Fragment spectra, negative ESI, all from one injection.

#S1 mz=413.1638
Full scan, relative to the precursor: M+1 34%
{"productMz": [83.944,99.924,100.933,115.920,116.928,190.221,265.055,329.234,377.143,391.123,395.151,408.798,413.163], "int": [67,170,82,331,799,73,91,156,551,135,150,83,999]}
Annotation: Losses from the precursor: H2O to 395.151, 2 H2O to 377.143. Observed at 1.3 min. Collision energy 25.

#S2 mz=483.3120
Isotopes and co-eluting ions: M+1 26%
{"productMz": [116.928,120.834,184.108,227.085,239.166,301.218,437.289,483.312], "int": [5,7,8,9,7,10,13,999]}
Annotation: Ion formula probably C30H43O5-. Observed at 1.4 min. Collision energy 25.

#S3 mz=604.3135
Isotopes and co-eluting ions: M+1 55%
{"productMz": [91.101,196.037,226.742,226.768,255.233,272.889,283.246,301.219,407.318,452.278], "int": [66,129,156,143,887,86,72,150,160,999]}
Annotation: No confident match or formula. Observed at 2.1 min. Collision energy 25.

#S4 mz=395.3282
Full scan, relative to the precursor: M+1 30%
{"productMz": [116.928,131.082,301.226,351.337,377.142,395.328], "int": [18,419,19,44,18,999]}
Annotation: Tentatively the lipid FA 18:1 amide of ornithine (C23H44N2O3, [M-H]-). Confidence 0.58. Observed at 1.9 min. Collision energy 25.
Peak formulas, by exact mass: 131.082 = C5H11N2O2- | 351.337 = C22H43N2O- | 395.328 = C23H43N2O3- (precursor)

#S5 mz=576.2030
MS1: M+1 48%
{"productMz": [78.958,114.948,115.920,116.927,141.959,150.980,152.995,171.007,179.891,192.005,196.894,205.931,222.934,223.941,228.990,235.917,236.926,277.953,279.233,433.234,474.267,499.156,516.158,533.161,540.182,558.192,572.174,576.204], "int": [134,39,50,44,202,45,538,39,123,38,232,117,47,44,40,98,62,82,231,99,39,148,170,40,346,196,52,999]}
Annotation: Losses from the precursor: H2O to 558.192, 2 H2O to 540.182. Observed at 1.8 min. Collision energy 25.

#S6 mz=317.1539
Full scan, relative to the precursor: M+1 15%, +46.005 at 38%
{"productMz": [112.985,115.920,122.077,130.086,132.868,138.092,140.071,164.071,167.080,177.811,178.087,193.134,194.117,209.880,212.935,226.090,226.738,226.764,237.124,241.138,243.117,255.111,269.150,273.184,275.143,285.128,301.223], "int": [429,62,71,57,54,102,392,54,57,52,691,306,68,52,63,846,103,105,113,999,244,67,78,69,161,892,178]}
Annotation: Tentative formulas, best first: C14H25N2O4S-, score 0.39. Losses from the precursor: CH4O to 285.128, C2H2O to 275.143, C3H9NO2 to 226.090. Observed at 1.1 min. Collision energy 25.

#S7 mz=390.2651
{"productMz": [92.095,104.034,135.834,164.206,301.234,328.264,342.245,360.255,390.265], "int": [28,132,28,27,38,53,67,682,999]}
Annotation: Tentatively the lipid FA 20:4 amide of serine (C23H37NO4, [M-H]-). Confidence 0.54. Observed at 2.0 min. Collision energy 25.
Peak formulas, by exact mass: 104.034 = C3H6NO3- | 328.264 = C22H34NO- | 360.255 = C22H34NO3- | 390.265 = C23H36NO4- (precursor)

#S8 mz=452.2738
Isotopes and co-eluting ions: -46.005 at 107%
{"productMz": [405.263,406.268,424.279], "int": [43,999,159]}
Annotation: Composition C25H39O7-; not identified further. The selected precursor is its M+1 isotope peak. Observed at 1.2 min. Collision energy 25.

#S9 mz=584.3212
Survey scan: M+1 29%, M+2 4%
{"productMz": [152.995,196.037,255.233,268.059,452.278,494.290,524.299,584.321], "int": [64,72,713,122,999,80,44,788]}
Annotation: Likely formula C26H52NO11P ([M-H]-, ion C26H51NO11P-). Confidence 0.80. Observed at 2.0 min. Collision energy 25.
Peak formulas, by exact mass: 152.995 = C3H6O5P- | 196.037 = C5H11NO5P- | 255.233 = C16H31O2- | 268.059 = C8H15NO7P- | 452.278 = C21H43NO7P- | 494.290 = C23H45NO8P- | 524.299 = C24H47NO9P- | 584.321 = C26H51NO11P- (precursor)
Candidates for C26H52NO11P [M-H]-, with the chance of each: CCCCCCCCCCCCCCCC(=O)OCC(COP(=O)(O)OCCN)OC1OCC(O)C(O)C1O (in silico) (0.11) | other (0.89)

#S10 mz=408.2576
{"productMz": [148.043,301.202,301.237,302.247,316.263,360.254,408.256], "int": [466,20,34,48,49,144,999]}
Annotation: Tentatively the lipid FA 18:3 amide of methionine (C23H39NO3S, [M-H]-). Confidence 0.62. Observed at 2.0 min. Collision energy 25.
Peak formulas, by exact mass: 148.043 = C5H10NO2S- | 360.254 = C22H34NO3- | 408.256 = C23H38NO3S- (precursor)

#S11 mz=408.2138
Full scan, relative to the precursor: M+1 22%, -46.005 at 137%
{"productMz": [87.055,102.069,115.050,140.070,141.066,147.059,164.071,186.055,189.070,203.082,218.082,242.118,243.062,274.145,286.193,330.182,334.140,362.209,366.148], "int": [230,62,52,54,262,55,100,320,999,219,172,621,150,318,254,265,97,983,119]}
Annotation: Composition C20H30N3O6-; not identified further. Likely class: Polypeptides. Another ion of the same compound would help confirm this. Confidence 0.95. Observed at 1.1 min. Collision energy 25.
Peak formulas, by exact mass: 115.050 = C4H7N2O2- | 141.066 = C6H9N2O2- | 164.071 = C9H10NO2- | 186.055 = C11H8NO2- | 203.082 = C11H11N2O2- | 218.082 = C12H12NO3- | 242.118 = C15H16NO2- | 243.062 = C9H11N2O6- | 274.145 = C16H20NO3- | 286.193 = C17H24N3O- | 330.182 = C18H24N3O3- | 334.140 = C16H20N3O5- | 362.209 = C19H28N3O4-

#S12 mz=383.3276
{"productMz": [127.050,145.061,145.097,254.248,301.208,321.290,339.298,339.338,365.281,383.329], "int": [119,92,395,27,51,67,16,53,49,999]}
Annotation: Composition C22H43N2O3-; not identified further. A better scan would help confirm this. Confidence 0.91. Observed at 2.0 min. Collision energy 25.
Peak formulas, by exact mass: 127.050 = C5H7N2O2- | 145.061 = C5H9N2O3- | 145.097 = C6H13N2O2- | 254.248 = C16H32NO- | 339.338 = C21H43N2O- | 383.329 = C22H43N2O3- (precursor)
Candidates for C22H44N2O3 [M-H]-, with the chance of each: Lys-C16:0, CCCCCCCCCCCCCCCC(=O)NC(CCCCN)C(=O)O (0.30) | 2-amino-6-(hexadecanoylamino)hexanoic acid, CCCCCCCCCCCCCCCC(=O)NCCCCC(N)C(=O)O (0.19) | other (0.51)

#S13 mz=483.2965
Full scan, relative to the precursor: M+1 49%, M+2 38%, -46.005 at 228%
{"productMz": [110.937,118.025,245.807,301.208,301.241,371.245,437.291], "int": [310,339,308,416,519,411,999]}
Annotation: Ion formula probably C26H43O8-. Observed at 1.3 min. Collision energy 25.

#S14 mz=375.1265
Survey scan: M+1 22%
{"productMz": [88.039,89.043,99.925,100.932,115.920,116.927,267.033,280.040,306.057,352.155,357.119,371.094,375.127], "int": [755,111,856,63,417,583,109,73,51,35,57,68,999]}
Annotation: Ion formula probably C14H22F3O8-. Another ion of the same compound would help confirm this. Observed at 2.3 min. Collision energy 25.

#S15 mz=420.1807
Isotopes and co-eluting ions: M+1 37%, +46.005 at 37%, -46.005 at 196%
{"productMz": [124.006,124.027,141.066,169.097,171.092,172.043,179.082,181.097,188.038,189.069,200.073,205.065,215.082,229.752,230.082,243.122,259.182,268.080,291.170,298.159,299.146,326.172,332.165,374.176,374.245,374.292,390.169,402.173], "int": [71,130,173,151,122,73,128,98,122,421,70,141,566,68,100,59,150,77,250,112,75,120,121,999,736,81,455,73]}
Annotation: Losses from the precursor: CH2O to 390.169, CH2O2 to 374.176. Observed at 1.1 min. Collision energy 25.

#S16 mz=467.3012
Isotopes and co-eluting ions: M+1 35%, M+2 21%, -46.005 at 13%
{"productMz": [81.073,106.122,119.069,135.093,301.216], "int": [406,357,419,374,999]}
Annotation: Composition C26H43O7-; not identified further. Observed at 1.4 min. Collision energy 25.

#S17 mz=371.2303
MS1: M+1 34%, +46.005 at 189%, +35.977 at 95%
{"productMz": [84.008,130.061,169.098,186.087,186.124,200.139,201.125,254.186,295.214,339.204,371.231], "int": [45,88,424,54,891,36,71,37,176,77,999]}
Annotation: Ion formula probably C17H31N4O5-. Confidence 0.79. Observed at 1.0 min. Collision energy 25.
Peak formulas, by exact mass: 130.061 = C4H8N3O2- | 169.098 = C8H13N2O2- | 186.124 = C8H16N3O2- | 201.125 = C9H17N2O3- | 295.214 = C15H27N4O2- | 339.204 = C16H27N4O4- | 371.231 = C17H31N4O5- (precursor)

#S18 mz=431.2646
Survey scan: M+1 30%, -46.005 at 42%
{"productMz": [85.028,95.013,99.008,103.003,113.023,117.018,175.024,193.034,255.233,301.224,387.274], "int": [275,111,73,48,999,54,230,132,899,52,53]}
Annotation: Ion formula probably C22H39O8-. Confidence 0.79. Observed at 1.9 min. Collision energy 25.
Peak formulas, by exact mass: 95.013 = C5H3O2- | 103.003 = C3H3O4- | 113.023 = C5H5O3- | 117.018 = C4H5O4- | 175.024 = C6H7O6- | 193.034 = C6H9O7- | 255.233 = C16H31O2- | 387.274 = C21H39O6-

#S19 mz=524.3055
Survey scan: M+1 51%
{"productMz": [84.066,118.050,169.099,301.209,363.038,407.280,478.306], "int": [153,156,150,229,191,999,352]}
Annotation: Unknown. Observed at 1.1 min. Collision energy 25.

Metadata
Organism: Mus musculus
Mass spectrometer: Thermo Q Exactive Plus Orbitrap
Treatment: 24 h fasting, no NAC
Method: negative mode, reversed phase C18
Material: liver
Genotype: wild type
Sample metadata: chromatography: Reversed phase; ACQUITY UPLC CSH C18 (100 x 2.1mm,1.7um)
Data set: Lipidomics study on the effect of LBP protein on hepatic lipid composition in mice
